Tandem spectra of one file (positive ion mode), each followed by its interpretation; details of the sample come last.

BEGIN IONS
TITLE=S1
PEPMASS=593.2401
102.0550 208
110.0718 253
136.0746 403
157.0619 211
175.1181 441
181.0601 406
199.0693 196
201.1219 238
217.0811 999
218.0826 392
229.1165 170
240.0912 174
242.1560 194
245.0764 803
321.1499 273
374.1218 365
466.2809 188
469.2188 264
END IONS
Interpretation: Low-mass fragments fit 102.0550 C4H8NO2+. tR 3.3 min.

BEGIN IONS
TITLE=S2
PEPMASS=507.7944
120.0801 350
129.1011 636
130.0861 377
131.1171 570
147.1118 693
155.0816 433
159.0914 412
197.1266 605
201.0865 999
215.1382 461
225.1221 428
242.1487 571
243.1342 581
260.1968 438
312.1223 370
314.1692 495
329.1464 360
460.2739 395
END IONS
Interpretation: Low-mass fragments fit 147.1118 C6H15N2O2+. tR 3.8 min.

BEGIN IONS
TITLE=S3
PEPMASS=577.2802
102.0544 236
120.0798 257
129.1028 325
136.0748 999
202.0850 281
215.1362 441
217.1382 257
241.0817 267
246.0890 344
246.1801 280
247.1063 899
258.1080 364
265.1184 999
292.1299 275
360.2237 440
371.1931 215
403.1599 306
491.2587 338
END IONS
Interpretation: Low-mass fragments fit 102.0544 C4H8NO2+. tR 3.6 min.

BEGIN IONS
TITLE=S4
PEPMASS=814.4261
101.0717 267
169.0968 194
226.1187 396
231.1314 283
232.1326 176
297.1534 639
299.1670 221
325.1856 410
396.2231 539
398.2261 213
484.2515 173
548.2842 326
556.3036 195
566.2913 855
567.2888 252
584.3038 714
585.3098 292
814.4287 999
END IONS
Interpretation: Low-mass fragments fit 101.0717 C4H9N2O+. tR 3.1 min.

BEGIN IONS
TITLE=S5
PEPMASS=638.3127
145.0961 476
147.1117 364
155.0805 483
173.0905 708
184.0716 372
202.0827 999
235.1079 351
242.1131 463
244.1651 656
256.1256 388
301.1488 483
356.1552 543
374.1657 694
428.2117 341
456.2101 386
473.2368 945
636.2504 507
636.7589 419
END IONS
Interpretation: Low-mass fragments fit 147.1117 C6H15N2O2+, 145.0961 C6H13N2O2+. tR 3.2 min.

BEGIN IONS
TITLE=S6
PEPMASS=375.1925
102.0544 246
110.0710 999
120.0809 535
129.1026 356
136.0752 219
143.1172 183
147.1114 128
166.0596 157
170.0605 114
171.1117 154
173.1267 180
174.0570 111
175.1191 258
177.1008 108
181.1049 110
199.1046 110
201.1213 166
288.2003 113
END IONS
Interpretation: Low-mass fragments fit 147.1114 C6H15N2O2+, 102.0544 C4H8NO2+. tR 3.0 min.

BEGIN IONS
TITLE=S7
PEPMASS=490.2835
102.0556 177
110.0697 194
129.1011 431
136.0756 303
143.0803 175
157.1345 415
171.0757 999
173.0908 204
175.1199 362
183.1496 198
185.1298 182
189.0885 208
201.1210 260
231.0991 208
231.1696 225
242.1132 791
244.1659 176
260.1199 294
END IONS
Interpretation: Low-mass fragments fit 102.0556 C4H8NO2+. tR 3.0 min.

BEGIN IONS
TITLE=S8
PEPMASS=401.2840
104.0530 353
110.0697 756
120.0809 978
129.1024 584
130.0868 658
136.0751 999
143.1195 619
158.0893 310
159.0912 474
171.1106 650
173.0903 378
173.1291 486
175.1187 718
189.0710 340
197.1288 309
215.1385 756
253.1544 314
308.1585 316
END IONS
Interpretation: Unknown. tR 3.6 min.

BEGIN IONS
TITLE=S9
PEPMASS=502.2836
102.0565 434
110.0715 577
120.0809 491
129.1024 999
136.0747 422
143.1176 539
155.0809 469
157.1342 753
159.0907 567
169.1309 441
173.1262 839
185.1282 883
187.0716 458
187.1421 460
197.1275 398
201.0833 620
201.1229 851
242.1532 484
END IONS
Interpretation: Low-mass fragments fit 102.0565 C4H8NO2+. tR 3.0 min.

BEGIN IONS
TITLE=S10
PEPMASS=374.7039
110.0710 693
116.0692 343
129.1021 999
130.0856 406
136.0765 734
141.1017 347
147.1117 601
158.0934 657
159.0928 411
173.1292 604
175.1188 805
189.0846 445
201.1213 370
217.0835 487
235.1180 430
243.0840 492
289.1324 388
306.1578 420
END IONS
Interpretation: Low-mass fragments fit 147.1117 C6H15N2O2+, 116.0692 C5H10NO2+. tR 2.9 min.

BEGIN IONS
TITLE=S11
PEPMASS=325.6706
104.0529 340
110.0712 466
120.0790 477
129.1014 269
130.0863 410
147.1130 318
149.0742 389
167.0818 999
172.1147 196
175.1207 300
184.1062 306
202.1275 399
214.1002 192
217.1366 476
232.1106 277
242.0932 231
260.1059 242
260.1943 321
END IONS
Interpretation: No confident match or formula. tR 2.8 min.

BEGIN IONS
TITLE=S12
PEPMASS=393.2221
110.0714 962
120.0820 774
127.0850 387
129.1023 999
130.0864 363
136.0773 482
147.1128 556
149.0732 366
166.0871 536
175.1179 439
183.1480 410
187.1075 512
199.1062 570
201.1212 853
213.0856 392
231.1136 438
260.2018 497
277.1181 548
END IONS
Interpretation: Ion formula probably C20H30N3O5+. What was isolated is the M+1 isotope of that ion. tR 3.2 min.

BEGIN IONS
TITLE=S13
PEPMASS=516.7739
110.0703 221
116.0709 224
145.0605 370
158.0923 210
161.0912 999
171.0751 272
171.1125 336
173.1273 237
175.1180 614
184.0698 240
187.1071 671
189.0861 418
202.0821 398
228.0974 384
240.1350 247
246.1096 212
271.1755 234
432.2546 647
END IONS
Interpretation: Low-mass fragments fit 161.0912 C6H13N2O3+, 116.0709 C5H10NO2+. tR 3.1 min.

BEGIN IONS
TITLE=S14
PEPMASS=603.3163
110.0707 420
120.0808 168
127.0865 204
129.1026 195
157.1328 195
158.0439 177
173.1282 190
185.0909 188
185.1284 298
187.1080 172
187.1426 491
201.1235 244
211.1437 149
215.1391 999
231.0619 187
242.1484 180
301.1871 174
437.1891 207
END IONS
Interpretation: Unassigned. tR 3.6 min.

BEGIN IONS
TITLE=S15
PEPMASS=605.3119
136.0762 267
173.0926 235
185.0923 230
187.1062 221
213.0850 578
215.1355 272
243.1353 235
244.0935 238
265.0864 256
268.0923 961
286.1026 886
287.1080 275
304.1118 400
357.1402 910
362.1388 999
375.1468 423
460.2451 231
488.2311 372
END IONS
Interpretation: Ion formula probably C25H45N6O11+. This ion alone may not settle the call. tR 3.2 min.
Annotated peaks: 136.0762 = C8H10NO+ | 173.0926 = C7H13N2O3+ | 185.0923 = C8H13N2O3+ | 244.0935 = C9H14N3O5+ | 265.0864 = C17H13O3+ | 268.0923 = C11H14N3O5+ | 286.1026 = C11H16N3O6+ | 362.1388 = C10H24N3O11+ | 375.1468 = C9H23N6O10+ | 460.2451 = C24H34N3O6+ | 488.2311 = C20H34N5O9+

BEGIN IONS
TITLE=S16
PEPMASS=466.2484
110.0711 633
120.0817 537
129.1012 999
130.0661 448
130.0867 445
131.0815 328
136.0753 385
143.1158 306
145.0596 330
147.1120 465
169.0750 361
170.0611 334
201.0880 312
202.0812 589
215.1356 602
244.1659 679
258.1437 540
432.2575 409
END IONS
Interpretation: Low-mass fragments fit 147.1120 C6H15N2O2+, 145.0596 C5H9N2O3+. tR 3.1 min.

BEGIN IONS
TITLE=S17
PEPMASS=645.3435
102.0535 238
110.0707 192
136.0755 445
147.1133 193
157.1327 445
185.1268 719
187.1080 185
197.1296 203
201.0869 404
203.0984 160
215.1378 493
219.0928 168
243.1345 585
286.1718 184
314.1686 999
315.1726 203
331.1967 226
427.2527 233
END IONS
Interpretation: Ion C28H49N6O11+, likely [M+H]+ of C28H48N6O11; structure open. This scan alone may not settle the call. tR 3.5 min.
Annotated peaks: 110.0707 = C5H8N3+ | 136.0755 = C8H10NO+ | 147.1133 = C6H15N2O2+ | 157.1327 = C8H17N2O+ | 187.1080 = C8H15N2O3+ | 197.1296 = C10H17N2O2+ | 215.1378 = C10H19N2O3+ | 219.0928 = C15H11N2+ | 286.1718 = C8H24N5O6+

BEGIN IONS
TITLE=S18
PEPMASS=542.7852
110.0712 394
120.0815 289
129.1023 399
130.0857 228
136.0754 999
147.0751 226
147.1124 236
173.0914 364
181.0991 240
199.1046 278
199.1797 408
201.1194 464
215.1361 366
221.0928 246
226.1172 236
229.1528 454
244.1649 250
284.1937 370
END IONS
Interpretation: Low-mass fragments fit 147.0751 C5H11N2O3+. tR 3.7 min.

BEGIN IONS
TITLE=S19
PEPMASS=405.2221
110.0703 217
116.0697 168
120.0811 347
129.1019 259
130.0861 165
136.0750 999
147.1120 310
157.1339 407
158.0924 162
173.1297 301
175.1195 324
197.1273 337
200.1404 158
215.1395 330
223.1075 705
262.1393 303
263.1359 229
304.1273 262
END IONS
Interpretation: Low-mass fragments fit 147.1120 C6H15N2O2+, 116.0697 C5H10NO2+. tR 3.0 min.

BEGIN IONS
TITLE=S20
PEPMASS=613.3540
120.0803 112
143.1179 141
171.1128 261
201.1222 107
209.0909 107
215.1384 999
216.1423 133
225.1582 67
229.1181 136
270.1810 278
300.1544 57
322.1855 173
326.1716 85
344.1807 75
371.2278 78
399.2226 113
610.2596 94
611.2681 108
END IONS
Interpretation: Ion formula probably C28H49N6O9+. tR 3.8 min.
Annotated peaks: 143.1179 = C7H15N2O+ | 171.1128 = C8H15N2O2+ | 201.1222 = C9H17N2O3+ | 209.0909 = C10H13N2O3+ | 215.1384 = C10H19N2O3+ | 270.1810 = C13H24N3O3+ | 300.1544 = C13H22N3O5+ | 326.1716 = C15H24N3O5+

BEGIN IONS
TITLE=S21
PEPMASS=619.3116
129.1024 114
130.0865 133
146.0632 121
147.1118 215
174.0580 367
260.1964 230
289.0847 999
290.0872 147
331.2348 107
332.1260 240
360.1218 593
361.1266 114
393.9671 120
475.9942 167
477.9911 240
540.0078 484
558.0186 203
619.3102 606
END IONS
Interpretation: Ion C26H47N6O9S+, likely [M+H]+ of C26H46N6O9S; structure open. tR 3.5 min.
Annotated peaks: 130.0865 = C6H12NO2+ | 146.0632 = C6H12NOS+ | 147.1118 = C6H15N2O2+ | 174.0580 = C7H12NO2S+ | 260.1964 = C12H26N3O3+ | 619.3102 = C26H47N6O9S+ precursor

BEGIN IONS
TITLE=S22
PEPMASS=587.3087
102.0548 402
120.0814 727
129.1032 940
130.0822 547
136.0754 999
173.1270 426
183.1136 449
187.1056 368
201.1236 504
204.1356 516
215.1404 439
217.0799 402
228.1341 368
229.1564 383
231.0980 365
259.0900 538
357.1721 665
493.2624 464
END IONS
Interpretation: Low-mass fragments fit 102.0548 C4H8NO2+. tR 3.7 min.

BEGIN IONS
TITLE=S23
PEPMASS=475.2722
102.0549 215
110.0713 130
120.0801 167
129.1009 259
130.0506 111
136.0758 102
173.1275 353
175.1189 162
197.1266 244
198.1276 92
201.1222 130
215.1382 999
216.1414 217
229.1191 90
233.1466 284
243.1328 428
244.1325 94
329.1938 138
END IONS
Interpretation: Low-mass fragments fit 102.0549 C4H8NO2+. tR 3.0 min.

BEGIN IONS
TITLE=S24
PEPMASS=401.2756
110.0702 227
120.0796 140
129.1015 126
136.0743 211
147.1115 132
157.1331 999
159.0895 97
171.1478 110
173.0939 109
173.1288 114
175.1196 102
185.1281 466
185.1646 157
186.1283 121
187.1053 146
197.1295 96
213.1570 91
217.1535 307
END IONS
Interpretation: Low-mass fragments fit 147.1115 C6H15N2O2+. tR 3.6 min.

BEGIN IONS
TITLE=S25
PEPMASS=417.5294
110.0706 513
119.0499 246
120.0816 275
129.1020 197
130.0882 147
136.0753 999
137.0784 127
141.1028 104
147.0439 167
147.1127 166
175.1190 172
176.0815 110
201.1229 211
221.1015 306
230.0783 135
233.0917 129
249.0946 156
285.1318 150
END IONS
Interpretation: Not annotated. tR 2.9 min.

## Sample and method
Organism or sample type: Mus musculus
Instrument: maXis
Preparation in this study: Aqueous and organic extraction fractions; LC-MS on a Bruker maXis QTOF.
Extract: aqueous
Title: Mouse dataset
Keywords: Mouse
Repository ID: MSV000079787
